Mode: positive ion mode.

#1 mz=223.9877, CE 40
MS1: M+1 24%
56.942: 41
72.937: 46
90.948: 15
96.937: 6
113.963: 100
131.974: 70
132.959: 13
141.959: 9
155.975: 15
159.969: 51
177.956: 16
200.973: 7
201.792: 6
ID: Likely inorganic or metal-containing ion. Confidence 0.80. Eluted at 9.8 min.

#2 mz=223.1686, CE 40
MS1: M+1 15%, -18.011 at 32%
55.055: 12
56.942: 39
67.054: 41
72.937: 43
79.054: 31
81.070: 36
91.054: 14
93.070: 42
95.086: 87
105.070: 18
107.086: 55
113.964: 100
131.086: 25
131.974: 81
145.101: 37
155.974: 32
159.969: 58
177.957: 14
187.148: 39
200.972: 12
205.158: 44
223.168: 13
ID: Likely formula C14H22O2 ([M+H]+, ion C14H23O2+). Confidence 0.78. Eluted at 9.9 min.
Possible structures for C14H22O2 [M+H]+ (probability): 0.10 1-[2-(1-hydroxycyclohexyl)ethynyl]cyclohexan-1-ol, OC1(C#CC2(O)CCCCC2)CCCCC1 | 0.03 2-[2-(2-oxocyclohexyl)ethyl]cyclohexan-1-one, O=C1CCCCC1CCC1CCCCC1=O | 0.87 something else
Assigned peaks: 223.168 = C14H23O2+ (precursor) | 205.158 = C14H21O+ (loss of H2O) | 187.148 = C14H19+ (loss of 2 H2O) | 145.101 = C11H13+ (loss of C3H10O2) | 107.086 = C8H11+ (loss of C6H12O2) | 105.070 = C8H9+ (loss of C6H14O2) | 95.086 = C7H11+ (loss of C7H12O2) | 93.070 = C7H9+ (loss of C7H14O2) | 91.054 = C7H7+ (loss of C7H16O2) | 81.070 = C6H9+ (loss of C8H14O2) | 79.054 = C6H7+ (loss of C8H16O2) | 67.054 = C5H7+ (loss of C9H16O2) | 55.055 = C4H7+ (loss of C10H16O2)

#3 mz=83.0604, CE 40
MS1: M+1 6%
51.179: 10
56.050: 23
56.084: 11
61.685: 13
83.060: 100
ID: Composition C4H7N2+; not identified further. Eluted at 9.9 min.

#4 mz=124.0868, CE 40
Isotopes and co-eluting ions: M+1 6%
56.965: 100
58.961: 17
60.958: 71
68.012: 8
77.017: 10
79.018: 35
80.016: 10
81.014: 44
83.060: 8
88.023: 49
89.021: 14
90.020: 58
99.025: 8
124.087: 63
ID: Ion formula probably C6H10N3+. This ion alone may not settle the call. Much of the strong signal is not assigned to this ion. Eluted at 9.8 min.

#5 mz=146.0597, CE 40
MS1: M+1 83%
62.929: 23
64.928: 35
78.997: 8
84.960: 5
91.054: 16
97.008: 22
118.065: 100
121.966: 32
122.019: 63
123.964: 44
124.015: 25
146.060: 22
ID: Losses from the precursor: CO to 118.065. Eluted at 9.7 min.

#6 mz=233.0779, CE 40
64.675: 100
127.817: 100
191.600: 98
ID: Composition C11H14NaO4+; not identified further. This ion alone may not settle the call. Much of the strong signal is not assigned to this ion. Eluted at 9.8 min.

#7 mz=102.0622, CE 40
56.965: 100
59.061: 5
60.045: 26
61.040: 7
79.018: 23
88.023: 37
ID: Unknown. The spectrum may be mixed. Eluted at 9.8 min.

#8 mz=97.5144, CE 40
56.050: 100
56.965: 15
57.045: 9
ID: No confident match or formula. The spectrum may be mixed. Eluted at 9.7 min.

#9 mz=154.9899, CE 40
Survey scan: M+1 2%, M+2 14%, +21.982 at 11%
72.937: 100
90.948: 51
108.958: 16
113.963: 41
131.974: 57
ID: Likely inorganic or metal-containing ion. Confidence 0.80. Eluted at 9.9 min.

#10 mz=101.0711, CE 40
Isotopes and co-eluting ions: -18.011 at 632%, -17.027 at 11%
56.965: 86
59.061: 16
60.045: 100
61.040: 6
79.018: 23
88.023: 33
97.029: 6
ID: Ion formula probably C4H9N2O+. A better scan would help confirm this. Much of the strong signal is not assigned to this ion. Eluted at 9.9 min.

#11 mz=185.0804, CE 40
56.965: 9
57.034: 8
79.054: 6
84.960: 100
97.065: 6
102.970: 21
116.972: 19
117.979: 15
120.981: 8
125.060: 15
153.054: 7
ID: Ion formula probably C9H13O4+. Much of the strong signal is not assigned to this ion. The spectrum may be mixed. Eluted at 9.9 min.

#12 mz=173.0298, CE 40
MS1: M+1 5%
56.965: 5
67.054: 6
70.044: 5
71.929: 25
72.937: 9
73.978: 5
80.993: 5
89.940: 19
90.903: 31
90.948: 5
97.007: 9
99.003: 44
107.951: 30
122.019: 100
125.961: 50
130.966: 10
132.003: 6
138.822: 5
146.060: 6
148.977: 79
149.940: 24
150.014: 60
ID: Likely inorganic or metal-containing ion. Confidence 0.80. Eluted at 9.7 min.

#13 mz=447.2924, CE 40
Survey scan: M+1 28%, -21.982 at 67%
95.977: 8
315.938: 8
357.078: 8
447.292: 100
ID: Ion formula probably C21H44NaO8+. This ion alone may not settle the call. Eluted at 10.0 min.

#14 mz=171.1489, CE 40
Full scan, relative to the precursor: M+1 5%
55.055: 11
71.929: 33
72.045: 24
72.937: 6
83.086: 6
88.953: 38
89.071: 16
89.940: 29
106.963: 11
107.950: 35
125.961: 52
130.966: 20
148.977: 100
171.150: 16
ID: Ion formula probably C9H19N2O+. Much of the strong signal is not assigned to this ion. Eluted at 9.8 min.

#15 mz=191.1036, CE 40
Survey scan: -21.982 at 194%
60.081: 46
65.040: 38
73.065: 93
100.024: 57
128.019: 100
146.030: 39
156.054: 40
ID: Ion formula probably C10H16NaO2+. This ion alone may not settle the call. Much of the strong signal is not assigned to this ion. Eluted at 9.9 min.

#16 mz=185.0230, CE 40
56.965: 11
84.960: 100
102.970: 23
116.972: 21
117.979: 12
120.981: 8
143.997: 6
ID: Likely inorganic or metal-containing ion. Confidence 0.80. The spectrum may be mixed. Eluted at 9.8 min.

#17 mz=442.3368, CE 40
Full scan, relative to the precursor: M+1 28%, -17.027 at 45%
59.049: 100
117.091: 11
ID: Tentatively PPG (7), CC(O)COC(C)COC(C)COC(C)COC(C)COC(C)COC(C)CO (C21H44O8, [M+NH4]+). Confidence 0.64. Eluted at 9.9 min.
Possible structures for C21H44O8 [M+NH4]+ (probability): 0.64 PPG (7), CC(O)COC(C)COC(C)COC(C)COC(C)COC(C)COC(C)CO | 0.36 something else
Assigned peaks: 117.091 = C6H13O2+ | 59.049 = C3H7O+

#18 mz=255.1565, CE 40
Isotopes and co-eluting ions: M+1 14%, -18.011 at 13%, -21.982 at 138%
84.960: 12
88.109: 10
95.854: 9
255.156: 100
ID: Composition C12H24NaO4+; not identified further. This ion alone may not settle the call. Eluted at 9.7 min.

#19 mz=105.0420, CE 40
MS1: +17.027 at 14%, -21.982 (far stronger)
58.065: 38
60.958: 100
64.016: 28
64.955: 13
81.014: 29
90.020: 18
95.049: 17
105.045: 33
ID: Composition C4H6N2Na+; not identified further. This ion alone may not settle the call. Much of the strong signal is not assigned to this ion. Eluted at 9.8 min.

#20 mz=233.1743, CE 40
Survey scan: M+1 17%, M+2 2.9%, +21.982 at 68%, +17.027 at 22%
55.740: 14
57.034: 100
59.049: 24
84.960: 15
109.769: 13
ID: Composition C12H25O4+; not identified further. Confidence 0.97. Eluted at 9.7 min.
Assigned peaks: 59.049 = C3H7O+ (loss of C9H18O3) | 57.034 = C3H5O+ (loss of C9H20O3)

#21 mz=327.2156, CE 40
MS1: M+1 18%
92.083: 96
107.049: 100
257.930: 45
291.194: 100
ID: Composition C18H31O5+; not identified further. A better scan would help confirm this. Confidence 0.95. Eluted at 10.0 min.
Assigned peaks: 291.194 = C18H27O3+ (loss of 2 H2O) | 107.049 = C7H7O+

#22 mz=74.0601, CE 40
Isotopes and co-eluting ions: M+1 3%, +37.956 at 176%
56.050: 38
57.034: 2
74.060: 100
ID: Likely formula C3H7NO ([M+H]+, ion C3H8NO+). Confidence 0.95. Eluted at 9.8 min.
Possible structures for C3H7NO [M+H]+ (probability): 0.24 Aminoacetone, CC(=O)CN | 0.06 Acetone oxime, CC(C)=NO | 0.03 N-Methylacetamide, CNC(C)=O | 0.03 3-Aminopropanal, NCCC=O | 0.64 something else
Assigned peaks: 74.060 = C3H8NO+ (precursor) | 57.034 = C3H5O+ (loss of NH3) | 56.050 = C3H6N+ (loss of H2O)

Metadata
Sample origin: Canis lupus familiaris
MS platform: Thermo Q Exactive Orbitrap
Material: serum
Sample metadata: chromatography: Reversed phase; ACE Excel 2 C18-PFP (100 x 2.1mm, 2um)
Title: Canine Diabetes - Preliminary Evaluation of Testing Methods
